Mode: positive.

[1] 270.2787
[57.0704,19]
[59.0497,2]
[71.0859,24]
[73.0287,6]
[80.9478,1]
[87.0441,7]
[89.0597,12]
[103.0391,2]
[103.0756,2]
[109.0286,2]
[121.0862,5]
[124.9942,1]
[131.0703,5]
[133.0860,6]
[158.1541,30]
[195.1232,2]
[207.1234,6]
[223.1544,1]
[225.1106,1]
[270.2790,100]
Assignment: By mass alone: 71.0859 C5H11+, 59.0497 C3H7O+, 57.0704 C4H9+. Elutes at 158 s.

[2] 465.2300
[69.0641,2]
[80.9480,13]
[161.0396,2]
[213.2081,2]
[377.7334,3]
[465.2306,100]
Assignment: Ion formula probably C19H38NaO11+. This ion alone may not settle the call. Elutes at 173 s.

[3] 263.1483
[59.0496,5] <C3H7O+>
[69.0340,3]
[73.0286,10] <C3H5O2+ (loss of C9H18O4)>
[74.0969,2]
[84.9598,13]
[87.0441,100] <C4H7O2+ (loss of C8H16O4)>
[89.0599,2]
[132.9583,16]
[139.9346,2]
[144.9581,2]
[150.9692,3]
[158.9736,6]
[168.9584,3]
[170.9738,11]
[174.9690,4]
[186.9692,5]
[188.9837,4]
[198.9691,5]
[215.9033,2]
[216.9801,3]
[234.9902,20]
Assignment: Ion formula probably C12H23O6+. Confidence 0.73. Elutes at 8 s.

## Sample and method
MS platform: Q Exactive
Study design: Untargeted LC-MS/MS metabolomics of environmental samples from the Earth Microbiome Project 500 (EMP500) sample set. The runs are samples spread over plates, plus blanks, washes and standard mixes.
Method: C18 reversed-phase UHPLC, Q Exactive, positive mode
Run type: blank
Dataset: EMP 500 Metabolomics
Accession: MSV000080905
